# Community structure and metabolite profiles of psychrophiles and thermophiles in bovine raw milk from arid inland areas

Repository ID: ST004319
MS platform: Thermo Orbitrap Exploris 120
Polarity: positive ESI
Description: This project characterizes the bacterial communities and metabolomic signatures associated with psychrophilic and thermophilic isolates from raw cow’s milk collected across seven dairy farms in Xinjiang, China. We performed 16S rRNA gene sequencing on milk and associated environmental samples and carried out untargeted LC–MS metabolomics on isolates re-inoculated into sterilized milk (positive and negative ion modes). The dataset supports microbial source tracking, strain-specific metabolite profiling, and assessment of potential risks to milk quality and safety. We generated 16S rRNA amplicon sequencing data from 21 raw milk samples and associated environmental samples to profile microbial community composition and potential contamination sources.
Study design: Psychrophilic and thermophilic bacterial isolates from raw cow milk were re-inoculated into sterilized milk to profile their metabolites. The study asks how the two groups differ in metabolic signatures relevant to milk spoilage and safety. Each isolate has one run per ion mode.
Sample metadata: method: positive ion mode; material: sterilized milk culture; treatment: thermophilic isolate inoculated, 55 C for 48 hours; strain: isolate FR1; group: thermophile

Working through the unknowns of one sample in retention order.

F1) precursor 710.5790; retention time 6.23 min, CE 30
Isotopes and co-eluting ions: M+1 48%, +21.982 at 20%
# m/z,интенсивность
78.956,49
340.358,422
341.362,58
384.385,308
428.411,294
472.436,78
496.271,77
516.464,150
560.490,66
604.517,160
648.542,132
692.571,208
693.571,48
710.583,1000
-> Candidate ion formulas, none certain: C38H80NO10+ 0.85. If right, neutral C38H79NO10, [M+H]+. Assuming C38H80NO10+: peaks explained: 692.571 C38H78NO9+, 648.542 C36H74NO8+, 604.517 C34H70NO7+, 560.490 C32H66NO6+, 516.464 C30H62NO5+, 472.436 C28H58NO4+, 428.411 C26H54NO3+, 384.385 C24H50NO2+, 340.358 C22H46NO+.

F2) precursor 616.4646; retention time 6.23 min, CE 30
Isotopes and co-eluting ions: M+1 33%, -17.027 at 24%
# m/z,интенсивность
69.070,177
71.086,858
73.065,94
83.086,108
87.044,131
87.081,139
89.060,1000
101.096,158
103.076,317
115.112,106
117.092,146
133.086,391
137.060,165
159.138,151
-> [M+NH4]+ of C30H62O11; a weak lead is CCCCCCCCCCOCCOCCOCCOCCOCCOCCOCCOCCOCCOCCO or something close to it. Estimated probability 0.51.
Structure candidates for C30H62O11 [M+NH4]+, most likely first: CCCCCCCCCCOCCOCCOCCOCCOCCOCCOCCOCCOCCOCCO (0.35); other (0.65)
Peaks: 159.138: C9H19O2+; 137.060: C8H9O2+; 133.086: C6H13O3+; 117.092: C6H13O2+; 115.112: C7H15O+; 103.076: C5H11O2+; 101.096: C6H13O+; 89.060: C4H9O2+; 87.081: C5H11O+; 87.044: C4H7O2+; 83.086: C6H11+; 73.065: C4H9O+; 71.086: C5H11+; 69.070: C5H9+

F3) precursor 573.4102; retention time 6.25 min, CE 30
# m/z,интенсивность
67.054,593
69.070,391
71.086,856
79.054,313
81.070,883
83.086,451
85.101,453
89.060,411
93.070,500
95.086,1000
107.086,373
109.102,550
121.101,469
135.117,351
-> By mass alone: 135.117 C10H15+, 121.101 C9H13+, 109.102 C8H13+, 107.086 C8H11+, 95.086 C7H11+, 93.070 C7H9+, 89.060 C4H9O2+, 85.101 C6H13+, 83.086 C6H11+, 81.070 C6H9+, 79.054 C6H7+, 71.086 C5H11+, 69.070 C5H9+, 67.054 C5H7+. The spectrum may be mixed.

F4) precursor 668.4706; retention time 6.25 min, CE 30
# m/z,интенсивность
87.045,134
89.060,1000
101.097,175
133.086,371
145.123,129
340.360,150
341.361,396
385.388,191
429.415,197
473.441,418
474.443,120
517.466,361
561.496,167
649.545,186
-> By mass alone: 145.123 C8H17O2+, 133.086 C6H13O3+, 101.097 C6H13O+, 89.060 C4H9O2+, 87.045 C4H7O2+. The spectrum may be mixed.

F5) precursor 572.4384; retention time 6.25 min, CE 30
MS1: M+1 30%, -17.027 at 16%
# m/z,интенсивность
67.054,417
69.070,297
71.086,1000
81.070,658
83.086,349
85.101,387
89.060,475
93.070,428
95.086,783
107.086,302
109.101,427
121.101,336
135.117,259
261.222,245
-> Best ion formula, uncertain: C28H62NO10+. The call may need more than this one scan. Estimated probability 0.79.
Structure candidates for C28H58O10 [M+NH4]+, most likely first: CCCCCCCCOCC(C)OCC(C)OCCOCCOCCOCCOCCOCCOCCO (in silico) (0.10); other (0.90)
Peaks: 261.222: C18H29O+; 135.117: C10H15+; 121.101: C9H13+; 109.101: C8H13+; 107.086: C8H11+; 95.086: C7H11+; 93.070: C7H9+; 89.060: C4H9O2+; 85.101: C6H13+; 83.086: C6H11+; 81.070: C6H9+; 71.086: C5H11+; 69.070: C5H9+; 67.054: C5H7+

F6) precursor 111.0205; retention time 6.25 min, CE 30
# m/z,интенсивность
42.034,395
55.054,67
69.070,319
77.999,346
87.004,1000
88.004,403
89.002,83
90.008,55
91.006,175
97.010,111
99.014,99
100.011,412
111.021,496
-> No annotation.

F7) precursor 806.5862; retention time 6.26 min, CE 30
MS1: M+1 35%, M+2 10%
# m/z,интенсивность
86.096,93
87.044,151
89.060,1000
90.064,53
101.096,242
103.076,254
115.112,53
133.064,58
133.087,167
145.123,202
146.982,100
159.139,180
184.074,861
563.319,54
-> By mass alone: 145.123 C8H17O2+, 133.087 C6H13O3+, 115.112 C7H15O+, 103.076 C5H11O2+, 101.096 C6H13O+, 89.060 C4H9O2+, 87.044 C4H7O2+, 86.096 C5H12N+.

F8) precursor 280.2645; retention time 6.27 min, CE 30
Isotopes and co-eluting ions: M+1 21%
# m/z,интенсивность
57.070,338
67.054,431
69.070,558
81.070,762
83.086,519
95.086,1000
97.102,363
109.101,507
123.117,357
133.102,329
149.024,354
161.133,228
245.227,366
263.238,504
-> Tentatively the lipid FA 18:2 amide (C18H33NO, [M+H]+). Estimated probability 0.65.
Peaks: 263.238: C18H31O+; 245.227: C18H29+; 133.102: C10H13+; 123.117: C9H15+; 109.101: C8H13+; 97.102: C7H13+; 95.086: C7H11+; 83.086: C6H11+; 81.070: C6H9+; 69.070: C5H9+; 67.054: C5H7+; 57.070: C4H9+

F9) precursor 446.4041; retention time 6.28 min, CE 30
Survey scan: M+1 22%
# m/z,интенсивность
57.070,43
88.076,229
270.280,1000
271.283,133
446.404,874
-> Candidate ion formulas, none certain: C26H56NO2S+ 0.20. By mass alone: 88.076 C4H10NO+.

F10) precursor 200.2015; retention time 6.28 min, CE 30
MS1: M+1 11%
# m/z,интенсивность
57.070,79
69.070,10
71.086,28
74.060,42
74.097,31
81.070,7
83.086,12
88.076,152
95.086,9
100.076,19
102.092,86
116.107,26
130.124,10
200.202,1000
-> Likely Dodecanamide, CCCCCCCCCCCC(N)=O or a close isomer (C12H25NO, [M+H]+). Likely class: Fatty Acyls. Estimated probability 0.76.
Structure candidates for C12H25NO [M+H]+, most likely first: Dodecanamide, CCCCCCCCCCCC(N)=O (0.76); other (0.24)
Peaks: 200.202: C12H26NO+ precursor; 130.124: C7H16NO+; 116.107: C6H14NO+; 102.092: C5H12NO+; 100.076: C5H10NO+; 95.086: C7H11+; 88.076: C4H10NO+; 83.086: C6H11+; 81.070: C6H9+; 74.097: C4H12N+; 74.060: C3H8NO+; 71.086: C5H11+; 69.070: C5H9+; 57.070: C4H9+

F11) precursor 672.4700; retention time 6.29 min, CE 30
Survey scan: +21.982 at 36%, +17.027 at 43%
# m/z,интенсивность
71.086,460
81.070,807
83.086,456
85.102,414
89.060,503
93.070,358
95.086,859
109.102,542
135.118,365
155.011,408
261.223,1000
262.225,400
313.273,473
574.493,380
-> Probably PA 34:3, C37H67O8P, as [M+H]+. The selected precursor is its M+1 isotope peak. Estimated probability 0.89.

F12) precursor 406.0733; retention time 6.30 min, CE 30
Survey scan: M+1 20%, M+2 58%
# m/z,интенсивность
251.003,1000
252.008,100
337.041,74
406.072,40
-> Likely Difenoconazole, CC1COC(Cn2cncn2)(c2ccc(Oc3ccc(Cl)cc3)cc2Cl)O1 (C19H17Cl2N3O3, [M+H]+). Likely class: Benzene and substituted derivatives. Estimated probability 0.86.
Structure candidates for C19H17Cl2N3O3 [M+H]+, most likely first: Difenoconazole, CC1COC(Cn2cncn2)(c2ccc(Oc3ccc(Cl)cc3)cc2Cl)O1 (0.86); CC1COC(Cn2cncn2)(c2ccccc2-c2ccc(O)c(Cl)c2Cl)O1 (0.04); other (0.10)
Peaks: 406.072: C19H18Cl2N3O3+ precursor; 337.041: C17H15Cl2O3+ (piece *CC1(c2ccc(Oc3ccc(Cl)cc3)cc2Cl)OCC(C)O1); 251.003: C13H9Cl2O+

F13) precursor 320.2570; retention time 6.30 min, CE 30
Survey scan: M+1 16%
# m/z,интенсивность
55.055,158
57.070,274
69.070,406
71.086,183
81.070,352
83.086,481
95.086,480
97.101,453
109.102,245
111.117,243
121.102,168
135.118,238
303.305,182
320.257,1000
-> Candidate ion formulas, none certain: C18H35NNaO2+ 0.11. By mass alone: 121.102 C9H13+, 111.117 C8H15+, 109.102 C8H13+, 97.101 C7H13+, 95.086 C7H11+, 83.086 C6H11+, 81.070 C6H9+, 71.086 C5H11+, 69.070 C5H9+, 57.070 C4H9+, 55.055 C4H7+.

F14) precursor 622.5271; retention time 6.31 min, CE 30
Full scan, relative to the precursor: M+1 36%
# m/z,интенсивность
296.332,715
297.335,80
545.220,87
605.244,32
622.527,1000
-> Candidate ion formulas, none certain: C34H72NO8+ 0.58.

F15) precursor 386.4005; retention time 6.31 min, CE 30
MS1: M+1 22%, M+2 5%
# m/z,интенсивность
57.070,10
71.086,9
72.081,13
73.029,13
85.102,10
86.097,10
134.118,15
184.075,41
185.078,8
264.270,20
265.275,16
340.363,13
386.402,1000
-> By mass alone: 134.118 C6H16NO2+, 86.097 C5H12N+, 85.102 C6H13+, 73.029 C3H5O2+, 72.081 C4H10N+, 71.086 C5H11+, 57.070 C4H9+.

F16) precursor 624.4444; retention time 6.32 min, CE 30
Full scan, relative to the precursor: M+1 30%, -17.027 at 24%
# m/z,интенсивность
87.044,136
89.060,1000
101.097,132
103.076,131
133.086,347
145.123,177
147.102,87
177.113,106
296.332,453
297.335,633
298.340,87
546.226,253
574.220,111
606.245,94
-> Likely multiply charged ion. Another ion of the same compound would help confirm this. Estimated probability 0.90.

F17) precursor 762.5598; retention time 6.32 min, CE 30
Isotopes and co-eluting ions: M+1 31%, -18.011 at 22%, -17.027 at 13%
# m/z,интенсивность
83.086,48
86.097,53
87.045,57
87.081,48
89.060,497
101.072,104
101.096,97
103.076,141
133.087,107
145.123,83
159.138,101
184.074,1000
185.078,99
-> By mass alone: 159.138 C9H19O2+, 145.123 C8H17O2+, 133.087 C6H13O3+, 103.076 C5H11O2+, 101.096 C6H13O+, 101.072 C4H9N2O+, 89.060 C4H9O2+, 87.045 C4H7O2+, 86.097 C5H12N+.

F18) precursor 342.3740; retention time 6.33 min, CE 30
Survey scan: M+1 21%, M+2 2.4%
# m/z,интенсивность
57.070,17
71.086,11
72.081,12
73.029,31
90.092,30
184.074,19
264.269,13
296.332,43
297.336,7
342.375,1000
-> Mass differences fit C2H6O to 296.332. By mass alone: 90.092 C4H12NO+, 73.029 C3H5O2+, 72.081 C4H10N+, 71.086 C5H11+, 57.070 C4H9+.

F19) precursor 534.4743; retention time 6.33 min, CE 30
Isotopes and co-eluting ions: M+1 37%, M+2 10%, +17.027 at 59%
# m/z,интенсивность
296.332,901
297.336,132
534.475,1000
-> Candidate ion formulas, none certain: C30H64NO6+ 0.84.

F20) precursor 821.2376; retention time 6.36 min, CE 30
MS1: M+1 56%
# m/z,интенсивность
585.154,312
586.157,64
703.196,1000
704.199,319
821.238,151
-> Best ion formula, uncertain: C50H38NaO10+. Estimated probability 0.57.
Structure candidates for C50H38O10 [M+Na]+, most likely first: O=C(Cc1ccccc1)Oc1c(OC(=O)Cc2ccccc2)c(-c2ccc(O)cc2)c(OC(=O)Cc2ccccc2)c(OC(=O)Cc2ccccc2)c1-c1ccc(O)cc1 (0.42); other (0.58)
Peaks: 821.238: C50H38NaO10+ precursor; 703.196: C42H32NaO9+; 585.154: C34H26NaO8+

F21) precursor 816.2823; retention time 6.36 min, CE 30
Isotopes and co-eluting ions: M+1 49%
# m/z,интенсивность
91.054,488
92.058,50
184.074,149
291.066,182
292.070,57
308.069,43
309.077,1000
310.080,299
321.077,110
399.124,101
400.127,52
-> Best ion formula, uncertain: C50H42NO10+. Estimated probability 0.67.
Structure candidates for C50H38O10 [M+NH4]+, most likely first: O=C(Cc1ccccc1)Oc1c(OC(=O)Cc2ccccc2)c(-c2ccc(O)cc2)c(OC(=O)Cc2ccccc2)c(OC(=O)Cc2ccccc2)c1-c1ccc(O)cc1 (0.45); other (0.55)
Peaks: 399.124: C25H19O5+; 321.077: C19H13O5+; 309.077: C18H13O5+; 291.066: C18H11O4+; 184.074: C9H12O4+•; 91.054: C7H7+

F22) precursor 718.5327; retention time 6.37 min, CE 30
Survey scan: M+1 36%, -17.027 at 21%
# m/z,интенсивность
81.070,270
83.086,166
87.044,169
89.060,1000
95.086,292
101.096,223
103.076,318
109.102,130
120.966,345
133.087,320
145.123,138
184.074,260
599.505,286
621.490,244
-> Best ion formula, uncertain: C35H76NO13+. The call may need more than this one scan. Estimated probability 0.64.
Structure candidates for C35H72O13 [M+NH4]+, most likely first: CC(O)COC(C)COC(C)COC(C)COC(C)COC(C)COC(C)COC(C)COC(C)COC(C)COC(C)COCCO (in silico) (0.07); CC(CO)OCC(C)OCC(C)OCC(C)OCC(C)OCC(C)OCC(C)OCC(C)OCC(C)OCC(C)OCC(C)OCCO (in silico) (0.03); other (0.90)
Peaks: 184.074: C9H12O4+•; 145.123: C8H17O2+; 133.087: C6H13O3+; 109.102: C8H13+; 103.076: C5H11O2+; 101.096: C6H13O+; 95.086: C7H11+; 89.060: C4H9O2+; 87.044: C4H7O2+; 83.086: C6H11+; 81.070: C6H9+

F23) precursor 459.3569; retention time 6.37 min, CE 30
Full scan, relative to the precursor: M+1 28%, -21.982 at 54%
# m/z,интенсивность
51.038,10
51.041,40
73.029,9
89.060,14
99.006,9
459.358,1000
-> By mass alone: 89.060 C4H9O2+, 73.029 C3H5O2+.

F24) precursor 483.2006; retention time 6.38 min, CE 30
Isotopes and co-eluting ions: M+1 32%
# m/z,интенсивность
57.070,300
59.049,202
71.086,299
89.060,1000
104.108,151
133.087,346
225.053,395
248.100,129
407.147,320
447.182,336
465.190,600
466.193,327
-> Mass differences fit H2O to 465.190. By mass alone: 133.087 C6H13O3+, 89.060 C4H9O2+, 71.086 C5H11+, 59.049 C3H7O+, 57.070 C4H9+.

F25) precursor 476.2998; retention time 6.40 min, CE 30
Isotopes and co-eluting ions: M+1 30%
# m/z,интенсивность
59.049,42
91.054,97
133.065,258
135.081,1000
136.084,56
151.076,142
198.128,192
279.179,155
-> Candidate ion formulas, none certain: C25H43NNaO6+ 0.24. By mass alone: 151.076 C9H11O2+, 135.081 C9H11O+, 91.054 C7H7+.

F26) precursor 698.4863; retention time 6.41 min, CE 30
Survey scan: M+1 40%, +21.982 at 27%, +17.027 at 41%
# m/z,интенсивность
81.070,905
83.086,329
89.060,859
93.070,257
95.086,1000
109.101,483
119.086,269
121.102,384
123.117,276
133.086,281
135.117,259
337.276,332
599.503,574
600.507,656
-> Tentatively the lipid PA 36:4 (C39H69O8P, [M+H]+). The selected precursor is its M+1 isotope peak. Estimated probability 0.53.

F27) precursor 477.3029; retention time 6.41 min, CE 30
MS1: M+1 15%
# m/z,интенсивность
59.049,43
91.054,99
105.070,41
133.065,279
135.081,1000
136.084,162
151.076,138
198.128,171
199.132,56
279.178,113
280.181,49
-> By mass alone: 151.076 C9H11O2+, 135.081 C9H11O+, 91.054 C7H7+.

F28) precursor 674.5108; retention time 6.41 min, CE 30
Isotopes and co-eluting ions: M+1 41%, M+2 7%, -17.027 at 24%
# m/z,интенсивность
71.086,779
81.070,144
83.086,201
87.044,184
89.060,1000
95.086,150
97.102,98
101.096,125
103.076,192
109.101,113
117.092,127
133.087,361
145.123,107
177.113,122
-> By mass alone: 145.123 C8H17O2+, 133.087 C6H13O3+, 117.092 C6H13O2+, 109.101 C8H13+, 103.076 C5H11O2+, 101.096 C6H13O+, 97.102 C7H13+, 95.086 C7H11+, 89.060 C4H9O2+, 87.044 C4H7O2+, 83.086 C6H11+, 81.070 C6H9+, 71.086 C5H11+.

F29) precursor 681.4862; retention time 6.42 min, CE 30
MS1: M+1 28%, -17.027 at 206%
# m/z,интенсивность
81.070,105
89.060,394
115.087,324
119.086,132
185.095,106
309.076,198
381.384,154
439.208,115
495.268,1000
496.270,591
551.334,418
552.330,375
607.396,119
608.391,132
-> By mass alone: 119.086 C9H11+, 115.087 C5H11N2O+, 89.060 C4H9O2+, 81.070 C6H9+.
